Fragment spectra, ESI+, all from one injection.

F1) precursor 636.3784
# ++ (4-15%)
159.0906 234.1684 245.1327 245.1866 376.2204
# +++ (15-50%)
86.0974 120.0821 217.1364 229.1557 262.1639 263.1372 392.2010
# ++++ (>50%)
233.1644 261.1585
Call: Best ion formula, uncertain: C32H54N5O6S+. (p = 0.61). Retention 287 s.
Peak assignments: 86.0974 = C5H12N+; 217.1364 = C10H21N2OS+; 229.1557 = C11H21N2O3+; 233.1644 = C14H21N2O+; 245.1866 = C12H25N2O3+; 261.1585 = C13H19N5O+•; 376.2204 = C15H30N5O6+; 392.2010 = C20H30N3O3S+
Ranked candidates for C32H53N5O6S [M+H]+: CCC(C)C(N)C(=O)NC(Cc1ccccc1)C(=O)NC(CCSC)C(=O)NC(CC(C)C)C(=O)NC(CC(C)C)C(=O)O (in silico) (0.05); CCC(C)C(NC(=O)C(CCSC)NC(=O)C(NC(=O)C(NC(=O)C(N)Cc1ccccc1)C(C)CC)C(C)CC)C(=O)O (0.05); CCC(C)C(NC(=O)C(NC(=O)C(CCSC)NC(=O)C(CC(C)C)NC(=O)C(N)Cc1ccccc1)C(C)CC)C(=O)O (0.05); CCC(C)C(NC(=O)C(CCSC)NC(=O)C(CC(C)C)NC(=O)C(N)Cc1ccccc1)C(=O)NC(CC(C)C)C(=O)O (in silico) (0.04); other (0.81)

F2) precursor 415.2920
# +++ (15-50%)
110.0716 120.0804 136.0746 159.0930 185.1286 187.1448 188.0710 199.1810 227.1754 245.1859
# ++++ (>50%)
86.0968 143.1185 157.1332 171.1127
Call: Best ion formula, uncertain: C20H39N4O5+. (p = 0.65). Retention 240 s.
Peak assignments: 86.0968 = C5H12N+; 110.0716 = C5H8N3+; 136.0746 = C6H8N4+•; 143.1185 = C7H15N2O+; 157.1332 = C8H17N2O+; 171.1127 = C8H15N2O2+; 185.1286 = C9H17N2O2+; 187.1448 = C9H19N2O2+; 188.0710 = C11H10NO2+; 199.1810 = C11H23N2O+; 227.1754 = C12H23N2O2+; 245.1859 = C12H25N2O3+

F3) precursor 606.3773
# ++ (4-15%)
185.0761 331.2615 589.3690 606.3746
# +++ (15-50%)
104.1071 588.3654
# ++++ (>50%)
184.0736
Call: Ranked ion formulas (unconfirmed): C35H53NNaO6+ (score 0.35, explains 73%). Precursor loses H2O to 588.3654. By mass alone: 104.1071 C5H14NO+. Commonly read as 104.1071 (choline), though other structures fit. Retention 316 s.

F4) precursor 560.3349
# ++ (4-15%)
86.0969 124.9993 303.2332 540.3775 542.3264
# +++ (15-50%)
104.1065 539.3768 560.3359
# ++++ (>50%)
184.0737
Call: Ion C28H51NO8P+, likely [M+H]+ of C28H50NO8P; structure open. Class: Glycerophospholipids. (p = 0.97). Retention 334 s.
Peak assignments: 86.0969 = C5H12N+; 104.1065 = C5H14NO+; 124.9993 = C2H6O4P+; 184.0737 = C5H15NO4P+; 542.3264 = C28H49NO7P+; 560.3359 = precursor

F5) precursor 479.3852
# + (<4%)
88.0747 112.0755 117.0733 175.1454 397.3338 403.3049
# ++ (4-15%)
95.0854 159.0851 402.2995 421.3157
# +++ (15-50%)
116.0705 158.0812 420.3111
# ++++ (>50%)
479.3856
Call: Best ion formula, uncertain: C28H51N2O4+. A better scan would help confirm this. (p = 0.84). Retention 349 s.
Peak assignments: 95.0854 = C7H11+; 112.0755 = C6H10NO+; 116.0705 = C5H10NO2+; 158.0812 = C7H12NO3+; 402.2995 = C25H40NO3+; 420.3111 = C25H42NO4+; 479.3856 = precursor

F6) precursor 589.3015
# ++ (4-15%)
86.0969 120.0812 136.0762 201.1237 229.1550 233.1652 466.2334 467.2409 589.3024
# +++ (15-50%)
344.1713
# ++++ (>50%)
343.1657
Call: Best ion formula, uncertain: C33H41N4O6+. Class: Tetrapyrroles and derivatives. (p = 0.64). Retention 270 s.
Peak assignments: 86.0969 = C5H12N+; 136.0762 = C8H10NO+; 201.1237 = C9H17N2O3+; 229.1550 = C11H21N2O3+; 233.1652 = C14H21N2O+; 343.1657 = C19H23N2O4+; 466.2334 = C26H32N3O5+
Ranked candidates for C33H40N4O6 [M+H]+: C=CC1=C(C)C(CC2=NC(=Cc3[nH]c(CC4NC(=O)C(C)=C4CC)c(C)c3CCC(=O)O)C(CCC(=O)O)=C2C)NC1=O (0.50); other (0.50)

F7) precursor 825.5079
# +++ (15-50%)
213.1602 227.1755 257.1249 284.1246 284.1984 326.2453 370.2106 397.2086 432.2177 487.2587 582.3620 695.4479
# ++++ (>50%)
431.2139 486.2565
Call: Best ion formula, uncertain: C39H69N8O11+. A better scan would help confirm this. (p = 0.75). Retention 262 s.
Peak assignments: 213.1602 = C11H21N2O2+; 227.1755 = C12H23N2O2+; 486.2565 = C21H36N5O8+

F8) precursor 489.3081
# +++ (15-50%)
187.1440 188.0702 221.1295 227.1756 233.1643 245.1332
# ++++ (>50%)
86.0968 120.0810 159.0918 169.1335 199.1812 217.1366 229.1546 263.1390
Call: Ion C26H41N4O5+, likely [M+H]+ of C26H40N4O5; structure open. (p = 0.85). Retention 261 s.
Peak assignments: 86.0968 = C5H12N+; 159.0918 = C10H11N2+; 169.1335 = C9H17N2O+; 187.1440 = C9H19N2O2+; 188.0702 = C11H10NO2+; 199.1812 = C11H23N2O+; 221.1295 = C12H17N2O2+; 227.1756 = C12H23N2O2+; 229.1546 = C11H21N2O3+; 233.1643 = C14H21N2O+; 245.1332 = C19H17+; 263.1390 = C14H19N2O3+

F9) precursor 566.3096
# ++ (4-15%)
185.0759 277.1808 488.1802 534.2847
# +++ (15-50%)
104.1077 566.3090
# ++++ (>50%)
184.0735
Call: Best ion formula, uncertain: C26H49NO10P+. (p = 0.63). Retention 311 s.
Peak assignments: 104.1077 = C5H14NO+; 184.0735 = C5H15NO4P+; 277.1808 = C17H25O3+; 534.2847 = C25H45NO9P+; 566.3090 = precursor

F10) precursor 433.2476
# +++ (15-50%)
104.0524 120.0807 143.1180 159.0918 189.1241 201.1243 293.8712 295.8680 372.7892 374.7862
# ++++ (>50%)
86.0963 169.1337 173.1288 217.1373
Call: By mass alone: 173.1288 C8H17N2O2+, 169.1337 C9H17N2O+, 159.0918 C10H11N2+, 143.1180 C7H15N2O+, 86.0963 C5H12N+. Commonly read as 159.0918 (tryptophan immonium), 86.0963 (leucine or isoleucine immonium), though other structures fit. Retention 241 s.

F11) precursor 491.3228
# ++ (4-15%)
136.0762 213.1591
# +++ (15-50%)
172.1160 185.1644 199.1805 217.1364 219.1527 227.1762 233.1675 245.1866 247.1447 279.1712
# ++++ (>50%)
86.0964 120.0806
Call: Ion C26H43N4O5+, likely [M+H]+ of C26H42N4O5; structure open. (p = 0.78). Retention 267 s.
Peak assignments: 86.0964 = C5H12N+; 136.0762 = C8H10NO+; 185.1644 = C10H21N2O+; 199.1805 = C11H23N2O+; 213.1591 = C11H21N2O2+; 227.1762 = C12H23N2O2+; 245.1866 = C12H25N2O3+; 247.1447 = C14H19N2O2+; 279.1712 = C15H23N2O3+
Ranked candidates for C26H42N4O5 [M+H]+: CC(C)CC(N)C(=O)NC(CC(C)C)C(=O)NC(C(=O)NC(Cc1ccccc1)C(=O)O)C(C)C (0.15); CCCC(NC(=O)C(N)CC(C)C)C(=O)NC(Cc1ccccc1)C(=O)NC(CC(C)C)C(=O)O (in silico) (0.03); other (0.82)

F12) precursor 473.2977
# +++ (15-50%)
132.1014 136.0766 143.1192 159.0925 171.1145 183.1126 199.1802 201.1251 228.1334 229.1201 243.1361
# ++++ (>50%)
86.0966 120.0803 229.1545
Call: Ion C22H41N4O7+, likely [M+H]+ of C22H40N4O7; structure open. A better scan would help confirm this. (p = 0.92). Retention 243 s.
Peak assignments: 86.0966 = C5H12N+; 132.1014 = C6H14NO2+; 136.0766 = C8H10NO+; 159.0925 = C10H11N2+; 183.1126 = C9H15N2O2+; 199.1802 = C11H23N2O+; 228.1334 = C10H18N3O3+; 229.1201 = C13H15N3O+•; 229.1545 = C11H21N2O3+; 243.1361 = C14H17N3O+•

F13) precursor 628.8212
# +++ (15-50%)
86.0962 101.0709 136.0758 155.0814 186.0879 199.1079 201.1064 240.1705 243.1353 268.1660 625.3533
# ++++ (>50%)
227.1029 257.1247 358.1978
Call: By mass alone: 155.0814 C7H11N2O2+, 136.0758 C8H10NO+, 101.0709 C4H9N2O+, 86.0962 C5H12N+. Commonly read as 136.0758 (tyrosine immonium), 86.0962 (leucine or isoleucine immonium), though other structures fit. Retention 270 s.

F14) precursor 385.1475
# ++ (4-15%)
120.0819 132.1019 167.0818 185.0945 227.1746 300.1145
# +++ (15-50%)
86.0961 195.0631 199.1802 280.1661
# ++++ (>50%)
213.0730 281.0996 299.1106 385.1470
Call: By mass alone: 167.0818 C8H11N2O2+, 132.1019 C6H14NO2+, 86.0961 C5H12N+. Commonly read as 86.0961 (leucine or isoleucine immonium), though other structures fit. Retention 282 s.

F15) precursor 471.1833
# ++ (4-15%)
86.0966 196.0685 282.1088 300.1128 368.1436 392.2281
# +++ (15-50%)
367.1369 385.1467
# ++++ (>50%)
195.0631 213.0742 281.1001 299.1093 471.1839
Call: Likely CC(O)CC(=O)OC(C)CC(=O)OC(C)CC(=O)OC(C)CC(=O)OC(C)CC(=O)O (C20H32O11, [M+Na]+). Class: Carboxylic acids and derivatives. (p = 0.77). Retention 305 s.
Peak assignments: 195.0631 = C8H12NaO4+; 213.0742 = C8H14NaO5+; 281.1001 = C12H18NaO6+; 282.1088 = C14H18O6+•; 299.1093 = C12H20NaO7+; 367.1369 = C16H24NaO8+; 368.1436 = C16H25NaO8+•; 385.1467 = C16H26NaO9+; 471.1839 = precursor
Ranked candidates for C20H32O11 [M+Na]+: CC(O)CC(=O)OC(C)CC(=O)OC(C)CC(=O)OC(C)CC(=O)OC(C)CC(=O)O (0.77); other (0.23)

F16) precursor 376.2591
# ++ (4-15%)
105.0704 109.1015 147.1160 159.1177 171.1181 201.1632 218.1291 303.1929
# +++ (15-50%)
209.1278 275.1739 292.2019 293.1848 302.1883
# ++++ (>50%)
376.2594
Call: [M+H]+ of C21H33N3O3; best candidate, uncertain: CC(C)(C)C(=O)Nc1cc(NC(=O)C(C)(C)C)cc(NC(=O)C(C)(C)C)c1. (p = 0.64). Retention 364 s.
Peak assignments: 105.0704 = C8H9+; 109.1015 = C8H13+; 147.1160 = C11H15+; 159.1177 = C12H15+; 201.1632 = C15H21+; 209.1278 = C11H17N2O2+; 218.1291 = C12H16N3O+; 292.2019 = C16H26N3O2+; 302.1883 = C19H26O3+•; 376.2594 = precursor
Ranked candidates for C21H33N3O3 [M+H]+: CC(C)(C)C(=O)Nc1cc(NC(=O)C(C)(C)C)cc(NC(=O)C(C)(C)C)c1 (0.64); N-[3,5-bis(2-methylbutanoylamino)phenyl]-2-methylbutanamide, CCC(C)C(=O)Nc1cc(NC(=O)C(C)CC)cc(NC(=O)C(C)CC)c1 (0.04); other (0.32)

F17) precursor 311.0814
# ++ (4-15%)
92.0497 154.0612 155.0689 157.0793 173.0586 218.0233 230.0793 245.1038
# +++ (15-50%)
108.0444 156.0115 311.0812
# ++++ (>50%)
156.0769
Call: Likely Sulfadimethoxine, COc1cc(NS(=O)(=O)c2ccc(N)cc2)nc(OC)n1 (C12H14N4O4S, [M+H]+). (p = 0.79). Retention 278 s.
Peak assignments: 92.0497 = C6H6N+; 108.0444 = C6H6NO+; 154.0612 = C6H8N3O2+; 156.0115 = C6H6NO2S+; 156.0769 = C6H10N3O2+; 218.0233 = C6H8N3O4S+; 245.1038 = C12H13N4O2+; 311.0812 = precursor
Ranked candidates for C12H14N4O4S [M+H]+: Sulfadimethoxine, COc1cc(NS(=O)(=O)c2ccc(N)cc2)nc(OC)n1 (0.79); sulphamoprine, COc1cc(OC)nc(NS(=O)(=O)c2ccc(N)cc2)n1 (0.09); Sulfadoxine, COc1ncnc(NS(=O)(=O)c2ccc(N)cc2)c1OC (0.05); other (0.07)

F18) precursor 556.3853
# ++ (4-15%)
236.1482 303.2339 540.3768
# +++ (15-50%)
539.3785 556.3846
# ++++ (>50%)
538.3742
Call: Best ion formula, uncertain: C30H54NO8+. (p = 0.69). Retention 300 s.
Peak assignments: 538.3742 = C30H52NO7+; 556.3846 = precursor

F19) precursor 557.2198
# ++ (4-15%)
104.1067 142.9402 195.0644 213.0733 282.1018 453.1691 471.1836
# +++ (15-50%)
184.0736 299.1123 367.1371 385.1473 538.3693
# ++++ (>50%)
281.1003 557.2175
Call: By mass alone: 104.1067 C5H14NO+. Commonly read as 104.1067 (choline), though other structures fit. Retention 325 s.

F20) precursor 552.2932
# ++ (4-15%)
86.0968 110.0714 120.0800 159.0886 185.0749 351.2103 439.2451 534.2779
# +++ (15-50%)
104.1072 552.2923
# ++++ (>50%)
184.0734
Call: By mass alone: 110.0714 C5H8N3+, 104.1072 C5H14NO+, 86.0968 C5H12N+. Commonly read as 104.1072 (choline), though other structures fit. Retention 287 s.

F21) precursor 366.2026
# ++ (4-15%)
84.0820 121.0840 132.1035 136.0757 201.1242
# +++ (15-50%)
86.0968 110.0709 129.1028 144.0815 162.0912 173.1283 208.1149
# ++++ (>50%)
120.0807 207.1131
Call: Ion C18H28N3O5+, likely [M+H]+ of C18H27N3O5; structure open. Class: Polypeptides. (p = 0.97). Retention 235 s.
Peak assignments: 86.0968 = C5H12N+; 110.0709 = C5H8N3+; 129.1028 = C6H13N2O+; 136.0757 = C8H10NO+; 144.0815 = C10H10N+; 162.0912 = C10H12NO+; 173.1283 = C8H17N2O2+; 201.1242 = C9H17N2O3+; 207.1131 = C11H15N2O2+
Ranked candidates for C18H27N3O5 [M+H]+: Ser-Phe-Leu, CC(C)CC(NC(=O)C(Cc1ccccc1)NC(=O)C(N)CO)C(=O)O (0.07); Ser-Phe-Ile, CCC(C)C(NC(=O)C(Cc1ccccc1)NC(=O)C(N)CO)C(=O)O (0.03); other (0.90)

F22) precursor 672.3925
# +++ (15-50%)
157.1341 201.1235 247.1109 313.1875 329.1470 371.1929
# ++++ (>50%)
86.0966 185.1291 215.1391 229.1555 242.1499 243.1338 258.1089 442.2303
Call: By mass alone: 157.1341 C8H17N2O+, 86.0966 C5H12N+. Commonly read as 86.0966 (leucine or isoleucine immonium), though other structures fit. Retention 238 s.

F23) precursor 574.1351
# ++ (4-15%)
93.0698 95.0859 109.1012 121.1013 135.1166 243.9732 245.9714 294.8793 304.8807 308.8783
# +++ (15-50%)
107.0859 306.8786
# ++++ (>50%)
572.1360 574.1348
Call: By mass alone: 135.1166 C10H15+, 121.1013 C9H13+, 109.1012 C8H13+, 107.0859 C8H11+, 95.0859 C7H11+, 93.0698 C7H9+. Retention 311 s.

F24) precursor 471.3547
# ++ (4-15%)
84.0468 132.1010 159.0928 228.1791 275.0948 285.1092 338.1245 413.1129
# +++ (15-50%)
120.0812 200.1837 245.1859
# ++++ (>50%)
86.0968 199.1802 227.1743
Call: Ion C24H47N4O5+, likely [M+H]+ of C24H46N4O5; structure open. A better scan would help confirm this. (p = 0.92). Retention 271 s.
Peak assignments: 86.0968 = C5H12N+; 199.1802 = C11H23N2O+; 245.1859 = C12H25N2O3+

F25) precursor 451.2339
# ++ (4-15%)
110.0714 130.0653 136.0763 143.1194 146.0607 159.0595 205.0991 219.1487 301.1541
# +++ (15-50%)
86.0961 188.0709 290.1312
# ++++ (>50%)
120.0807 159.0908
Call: Ion C25H31N4O4+, likely [M+H]+ of C25H30N4O4; structure open. (p = 0.88). Retention 256 s.
Peak assignments: 86.0961 = C5H12N+; 110.0714 = C5H8N3+; 130.0653 = C9H8N+; 136.0763 = C8H10NO+; 146.0607 = C9H8NO+; 159.0908 = C10H11N2+; 188.0709 = C11H10NO2+; 219.1487 = C13H19N2O+; 290.1312 = C20H18O2+•; 301.1541 = C17H21N2O3+
Ranked candidates for C25H30N4O4 [M+H]+: CC(C)C(NC(=O)C(N)Cc1ccccc1)C(=O)NC(Cc1c[nH]c2ccccc12)C(=O)O (0.13); CC(C)C(N)C(=O)NC(Cc1ccccc1)C(=O)NC(Cc1c[nH]c2ccccc12)C(=O)O (0.09); other (0.78)

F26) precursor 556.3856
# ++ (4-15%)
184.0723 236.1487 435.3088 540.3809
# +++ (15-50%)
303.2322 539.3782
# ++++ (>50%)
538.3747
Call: Best ion formula, uncertain: C30H54NO8+. (p = 0.69). Retention 337 s.
Peak assignments: 236.1487 = C10H22NO5+; 303.2322 = C20H31O2+; 538.3747 = C30H52NO7+

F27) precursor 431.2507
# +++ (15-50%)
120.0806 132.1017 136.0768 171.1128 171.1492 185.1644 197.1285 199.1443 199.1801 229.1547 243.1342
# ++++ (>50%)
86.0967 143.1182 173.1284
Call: Ion C19H35N4O7+, likely [M+H]+ of C19H34N4O7; structure open. A better scan would help confirm this. (p = 0.83). Retention 236 s.
Peak assignments: 86.0967 = C5H12N+; 132.1017 = C6H14NO2+; 136.0768 = C8H10NO+; 143.1182 = C7H15N2O+; 171.1128 = C8H15N2O2+; 171.1492 = C9H19N2O+; 173.1284 = C8H17N2O2+; 185.1644 = C10H21N2O+; 197.1285 = C10H17N2O2+; 199.1443 = C10H19N2O2+; 199.1801 = C11H23N2O+; 229.1547 = C11H21N2O3+; 243.1342 = C11H19N2O4+

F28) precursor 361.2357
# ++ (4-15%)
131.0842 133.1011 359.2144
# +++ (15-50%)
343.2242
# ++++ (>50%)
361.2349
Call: Ion C20H34NaO4+, likely [M+Na]+ of C20H34O4; structure open. (p = 0.71). Retention 359 s.
Peak assignments: 133.1011 = C10H13+; 343.2242 = C20H32NaO3+; 361.2349 = precursor

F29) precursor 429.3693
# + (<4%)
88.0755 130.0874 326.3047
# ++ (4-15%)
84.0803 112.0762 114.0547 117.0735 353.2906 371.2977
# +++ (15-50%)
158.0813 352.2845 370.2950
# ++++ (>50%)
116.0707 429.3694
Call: Best ion formula, uncertain: C24H49N2O4+. (p = 0.69). Retention 344 s.
Peak assignments: 84.0803 = C5H10N+; 88.0755 = C4H10NO+; 112.0762 = C6H10NO+; 114.0547 = C5H8NO2+; 116.0707 = C5H10NO2+; 158.0813 = C7H12NO3+; 326.3047 = C20H40NO2+; 352.2845 = C21H38NO3+; 370.2950 = C21H40NO4+; 429.3694 = precursor

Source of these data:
Sample origin: Kyphosus
Acquired on: maXis
Extract: 50% MeOH/H2O
Gut section: midgut 4
Method: polar C18, ESI positive, DDA, maXis HD
Material: gut digesta
Data set: Fishgut Samples from Kona June 2019
Accession: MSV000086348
